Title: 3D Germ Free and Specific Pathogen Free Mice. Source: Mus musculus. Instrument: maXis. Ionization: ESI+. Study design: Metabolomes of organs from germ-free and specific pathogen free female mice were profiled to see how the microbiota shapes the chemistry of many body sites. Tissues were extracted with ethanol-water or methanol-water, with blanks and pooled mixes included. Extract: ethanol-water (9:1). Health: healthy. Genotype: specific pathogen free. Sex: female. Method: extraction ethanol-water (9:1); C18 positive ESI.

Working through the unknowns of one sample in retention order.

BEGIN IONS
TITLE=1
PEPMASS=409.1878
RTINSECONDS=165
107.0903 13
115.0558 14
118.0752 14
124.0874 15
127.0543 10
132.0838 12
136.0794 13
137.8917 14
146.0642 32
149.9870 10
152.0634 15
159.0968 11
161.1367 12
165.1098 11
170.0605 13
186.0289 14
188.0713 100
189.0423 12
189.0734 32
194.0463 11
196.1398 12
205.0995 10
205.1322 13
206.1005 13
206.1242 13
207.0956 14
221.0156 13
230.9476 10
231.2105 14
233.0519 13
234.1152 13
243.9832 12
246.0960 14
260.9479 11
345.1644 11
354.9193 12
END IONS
Ion formula probably C22H25N4O4+. This scan alone may not settle the call.

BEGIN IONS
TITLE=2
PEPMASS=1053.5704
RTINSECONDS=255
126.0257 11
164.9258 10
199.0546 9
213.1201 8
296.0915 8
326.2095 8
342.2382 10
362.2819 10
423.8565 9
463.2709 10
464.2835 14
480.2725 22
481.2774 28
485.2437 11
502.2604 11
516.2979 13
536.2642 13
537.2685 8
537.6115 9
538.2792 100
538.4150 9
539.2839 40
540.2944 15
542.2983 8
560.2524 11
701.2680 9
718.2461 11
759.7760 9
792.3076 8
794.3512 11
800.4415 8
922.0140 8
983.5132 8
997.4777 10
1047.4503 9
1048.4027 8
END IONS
The ion is C52H90N2NaO14S2+. Much of the strong signal is not assigned to this ion.

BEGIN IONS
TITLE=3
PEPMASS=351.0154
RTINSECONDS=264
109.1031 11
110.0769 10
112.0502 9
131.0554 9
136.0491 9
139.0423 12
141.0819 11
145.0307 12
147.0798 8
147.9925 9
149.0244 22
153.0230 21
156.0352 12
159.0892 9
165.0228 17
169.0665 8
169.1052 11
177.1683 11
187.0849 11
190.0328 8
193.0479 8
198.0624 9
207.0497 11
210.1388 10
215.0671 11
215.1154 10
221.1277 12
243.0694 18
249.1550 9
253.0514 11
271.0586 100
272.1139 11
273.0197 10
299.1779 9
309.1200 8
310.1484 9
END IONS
Ion formula probably C15H11O8S+. This scan alone may not settle the call.

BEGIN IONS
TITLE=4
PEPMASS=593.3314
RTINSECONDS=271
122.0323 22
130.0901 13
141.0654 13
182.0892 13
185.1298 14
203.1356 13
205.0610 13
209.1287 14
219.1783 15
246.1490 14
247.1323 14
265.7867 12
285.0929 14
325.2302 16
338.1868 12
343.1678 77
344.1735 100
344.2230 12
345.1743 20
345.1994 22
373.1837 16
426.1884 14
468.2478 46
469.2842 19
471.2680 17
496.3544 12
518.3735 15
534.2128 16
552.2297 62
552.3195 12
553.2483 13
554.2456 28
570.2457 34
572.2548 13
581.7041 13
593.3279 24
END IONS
The ion is C33H45N4O6+. This scan alone may not settle the call.

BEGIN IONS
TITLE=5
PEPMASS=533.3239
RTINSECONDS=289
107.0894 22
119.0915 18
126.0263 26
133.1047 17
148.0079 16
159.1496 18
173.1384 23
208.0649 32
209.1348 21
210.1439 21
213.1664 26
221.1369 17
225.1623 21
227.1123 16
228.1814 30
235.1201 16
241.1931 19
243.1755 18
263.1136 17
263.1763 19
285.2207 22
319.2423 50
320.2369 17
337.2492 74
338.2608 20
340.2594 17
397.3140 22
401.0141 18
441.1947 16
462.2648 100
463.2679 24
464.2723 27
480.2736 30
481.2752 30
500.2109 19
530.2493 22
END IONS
[M+NH4]+ of C26H45NO7S; a weak lead is Taurocholic acid, CC(CCC(=O)NCCS(=O)(=O)O)C1CCC2C3C(O)CC4CC(O)CCC4(C)C3CC(O)C12C or something close to it. Likely class: Steroids and steroid derivatives. Confidence 0.69.
Ranked candidates for C26H45NO7S [M+NH4]+: Taurocholic acid, CC(CCC(=O)NCCS(=O)(=O)O)C1CCC2C3C(O)CC4CC(O)CCC4(C)C3CC(O)C12C, p=0.15 | CC(CCC(=O)NCCS(=O)(=O)O)C1CCC2C3(O)CCC4CC(O)CCC4(C)C3CC(O)C12C, p=0.08 | CC(CCC(=O)NCCS(=O)(=O)O)C1CCC2C3CC(O)C4CC(O)CCC4(C)C3CC(O)C12C, p=0.05 | taurohyocholic acid, CC(CCC(=O)NCCS(=O)(=O)O)C1CCC2C3C(O)C(O)C4CC(O)CCC4(C)C3CCC12C, p=0.04 | not listed, p=0.68
Annotated peaks: 133.1047 C7H17S+ | 159.1496 C8H19N2O+ | 208.0649 C7H14NO4S+ | 209.1348 C13H21S+ | 213.1664 C13H25S+ | 227.1123 C8H19O7+ | 235.1201 C13H17NO3+• | 243.1755 C17H23O+ | 263.1136 C11H19O7+ | 263.1763 C15H23N2O2+ | 285.2207 C20H29O+ | 320.2369 C23H30N+ | 337.2492 C19H33N2O3+ | 338.2608 C24H34O+• | 397.3140 C24H45O2S+ | 464.2723 C25H40N2O4S+• | 481.2752 C25H41N2O5S+ (loss of CH8O2)

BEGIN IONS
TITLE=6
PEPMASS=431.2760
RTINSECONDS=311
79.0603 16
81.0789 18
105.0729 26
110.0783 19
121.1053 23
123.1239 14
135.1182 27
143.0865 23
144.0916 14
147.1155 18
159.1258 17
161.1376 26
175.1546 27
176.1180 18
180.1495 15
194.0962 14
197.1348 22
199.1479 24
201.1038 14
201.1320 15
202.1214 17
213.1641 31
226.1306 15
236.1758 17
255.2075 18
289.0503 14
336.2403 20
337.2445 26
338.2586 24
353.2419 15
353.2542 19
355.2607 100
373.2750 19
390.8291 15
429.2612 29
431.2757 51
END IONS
Ion formula probably C24H40NaO5+.

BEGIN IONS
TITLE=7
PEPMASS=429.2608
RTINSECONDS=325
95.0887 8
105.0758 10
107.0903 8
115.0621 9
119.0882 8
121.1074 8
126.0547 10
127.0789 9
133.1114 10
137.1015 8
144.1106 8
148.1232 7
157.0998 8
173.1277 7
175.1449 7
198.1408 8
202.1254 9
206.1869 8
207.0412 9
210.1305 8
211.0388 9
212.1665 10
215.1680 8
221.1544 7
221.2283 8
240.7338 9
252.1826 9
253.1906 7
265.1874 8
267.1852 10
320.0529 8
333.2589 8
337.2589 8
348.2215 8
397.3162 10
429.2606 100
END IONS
Ion formula probably C24H38NaO5+. This scan alone may not settle the call.

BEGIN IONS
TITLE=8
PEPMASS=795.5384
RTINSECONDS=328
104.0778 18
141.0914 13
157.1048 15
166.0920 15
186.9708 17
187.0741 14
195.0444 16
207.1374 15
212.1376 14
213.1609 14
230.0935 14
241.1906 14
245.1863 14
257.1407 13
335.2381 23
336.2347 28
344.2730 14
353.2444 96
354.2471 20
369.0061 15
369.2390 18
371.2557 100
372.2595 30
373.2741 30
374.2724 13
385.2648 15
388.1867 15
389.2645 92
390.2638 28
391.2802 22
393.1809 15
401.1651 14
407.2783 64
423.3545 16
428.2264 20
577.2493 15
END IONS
Ion formula probably C48H75O9+. Another ion of the same compound would help confirm this.

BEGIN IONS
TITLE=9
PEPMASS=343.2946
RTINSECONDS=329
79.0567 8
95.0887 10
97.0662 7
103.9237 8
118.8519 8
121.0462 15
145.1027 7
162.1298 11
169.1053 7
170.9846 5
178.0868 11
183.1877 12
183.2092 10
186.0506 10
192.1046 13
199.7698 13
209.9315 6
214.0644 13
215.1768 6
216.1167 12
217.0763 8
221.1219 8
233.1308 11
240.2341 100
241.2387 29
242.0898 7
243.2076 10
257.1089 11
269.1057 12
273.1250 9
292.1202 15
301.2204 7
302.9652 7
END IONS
Ion formula probably C19H39N2O3+. Much of the strong signal is not assigned to this ion.

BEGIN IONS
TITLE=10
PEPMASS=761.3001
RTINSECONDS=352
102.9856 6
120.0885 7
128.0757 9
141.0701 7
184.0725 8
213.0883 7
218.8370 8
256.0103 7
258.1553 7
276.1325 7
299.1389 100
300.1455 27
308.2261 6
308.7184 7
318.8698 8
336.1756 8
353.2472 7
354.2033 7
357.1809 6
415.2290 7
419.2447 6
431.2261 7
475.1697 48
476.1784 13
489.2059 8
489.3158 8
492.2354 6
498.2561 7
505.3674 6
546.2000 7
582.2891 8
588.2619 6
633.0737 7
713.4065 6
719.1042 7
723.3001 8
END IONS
Ion formula probably C39H45N4O12+. Confidence 0.58.
Ranked candidates for C39H44N4O12 [M+H]+: Bilirubin glucuronide, C=CC1=C(C)C(=Cc2[nH]c(Cc3[nH]c(C=C4NC(=O)C(C)=C4C=C)c(C)c3CCC(=O)O)c(CCC(=O)OC3OC(C(=O)O)C(O)C(O)C3O)c2C)NC1=O, p=0.29 | mono(glucosyluronic acid)bilirubin, C=CC1=C(C)C(=Cc2[nH]c(Cc3[nH]c(C=C4NC(=O)C(C)=C4C=C)c(C)c3CCC(=O)OC3OC(C(=O)O)C(O)C(O)C3O)c(CCC(=O)O)c2C)NC1=O, p=0.09 | C=CC1=C(C)C(=Cc2[nH]c(Cc3[nH]c(C=C4NC(=O)C(C)=C4C=C)c(C)c3CCC(=O)O)c(CCC(=O)OC3C(O)OC(C(=O)O)C(O)C3O)c2C)NC1=O, p=0.03 | not listed, p=0.59
Annotated peaks: 141.0701 C11H9+ | 184.0725 C7H10N3O3+ | 213.0883 C9H13N2O4+ | 256.0103 C9H6NO8+ | 299.1389 C17H19N2O3+ | 300.1455 C14H22NO6+ | 353.2472 C24H33O2+ | 354.2033 C17H28N3O5+ | 357.1809 C20H25N2O4+ | 489.3158 C36H41O+

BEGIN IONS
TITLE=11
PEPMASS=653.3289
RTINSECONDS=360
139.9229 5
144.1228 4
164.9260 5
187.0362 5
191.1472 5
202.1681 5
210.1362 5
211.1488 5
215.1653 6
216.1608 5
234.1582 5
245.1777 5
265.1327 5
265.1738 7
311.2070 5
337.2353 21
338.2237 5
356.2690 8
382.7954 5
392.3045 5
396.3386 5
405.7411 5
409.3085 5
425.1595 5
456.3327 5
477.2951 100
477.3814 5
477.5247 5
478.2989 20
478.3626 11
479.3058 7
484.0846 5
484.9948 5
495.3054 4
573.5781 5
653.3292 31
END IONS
Ion formula probably C35H50NaO10+. Confidence 0.75.
Annotated peaks: 187.0362 C9H8NaO3+ | 211.1488 C16H19+ | 215.1653 C12H23O3+ | 311.2070 C14H31O7+ | 477.2951 C29H42NaO4+ | 495.3054 C29H44NaO5+ | 653.3292 C35H50NaO10+ (precursor)

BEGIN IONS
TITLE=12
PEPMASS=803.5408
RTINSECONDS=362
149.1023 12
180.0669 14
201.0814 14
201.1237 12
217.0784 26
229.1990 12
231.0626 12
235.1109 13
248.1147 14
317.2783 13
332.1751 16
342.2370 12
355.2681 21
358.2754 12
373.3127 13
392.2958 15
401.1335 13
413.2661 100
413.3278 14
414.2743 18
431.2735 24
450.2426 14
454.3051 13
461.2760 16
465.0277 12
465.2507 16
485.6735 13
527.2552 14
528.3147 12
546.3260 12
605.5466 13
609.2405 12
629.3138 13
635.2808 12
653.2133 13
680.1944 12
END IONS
The ion is C48H76NaO8+. This scan alone may not settle the call.

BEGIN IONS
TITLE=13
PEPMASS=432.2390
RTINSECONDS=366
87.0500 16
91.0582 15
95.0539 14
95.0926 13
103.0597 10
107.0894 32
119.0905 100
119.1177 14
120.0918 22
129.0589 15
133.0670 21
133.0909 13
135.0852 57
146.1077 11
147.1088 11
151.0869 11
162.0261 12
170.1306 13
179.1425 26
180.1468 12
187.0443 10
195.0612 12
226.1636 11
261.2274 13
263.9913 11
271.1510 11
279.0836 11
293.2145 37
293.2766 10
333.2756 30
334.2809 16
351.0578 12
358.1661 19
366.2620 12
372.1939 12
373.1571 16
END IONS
Ion formula probably C24H34NO6+. Much of the strong signal is not assigned to this ion.

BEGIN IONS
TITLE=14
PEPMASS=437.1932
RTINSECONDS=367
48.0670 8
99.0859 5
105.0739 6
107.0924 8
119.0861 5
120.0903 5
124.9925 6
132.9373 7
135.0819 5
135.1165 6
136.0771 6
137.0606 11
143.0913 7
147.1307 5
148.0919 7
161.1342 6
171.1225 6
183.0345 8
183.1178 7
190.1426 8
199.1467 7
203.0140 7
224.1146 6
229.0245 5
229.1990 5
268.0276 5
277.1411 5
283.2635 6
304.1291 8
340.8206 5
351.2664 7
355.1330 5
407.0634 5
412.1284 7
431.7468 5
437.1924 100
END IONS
Ion formula probably C24H30NaO6+. This scan alone may not settle the call.

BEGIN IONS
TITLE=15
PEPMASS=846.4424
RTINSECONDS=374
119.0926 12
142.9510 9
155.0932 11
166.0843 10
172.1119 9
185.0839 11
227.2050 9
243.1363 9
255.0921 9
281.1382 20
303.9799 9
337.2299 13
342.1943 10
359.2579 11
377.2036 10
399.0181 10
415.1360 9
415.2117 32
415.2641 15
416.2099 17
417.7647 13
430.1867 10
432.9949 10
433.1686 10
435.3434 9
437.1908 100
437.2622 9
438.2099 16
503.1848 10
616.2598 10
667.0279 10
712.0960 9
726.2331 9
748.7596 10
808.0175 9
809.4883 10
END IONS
Ion formula probably C48H64NO12+. Another ion of the same compound would help confirm this. Confidence 0.75.
Annotated peaks: 172.1119 C12H14N+ | 185.0839 C12H11NO+• | 281.1382 C15H21O5+ | 359.2579 C23H35O3+ | 415.2117 C24H31O6+ | 415.2641 C29H35O2+ | 430.1867 C23H28NO7+ | 433.1686 C19H29O11+ | 437.1908 C33H25O+

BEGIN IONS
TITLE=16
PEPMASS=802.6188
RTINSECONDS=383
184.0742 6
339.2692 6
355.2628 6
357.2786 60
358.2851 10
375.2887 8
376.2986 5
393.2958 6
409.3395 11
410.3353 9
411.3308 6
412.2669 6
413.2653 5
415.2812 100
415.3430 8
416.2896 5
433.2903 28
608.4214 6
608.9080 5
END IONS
Ion formula probably C48H84NO8+. Another ion of the same compound would help confirm this.
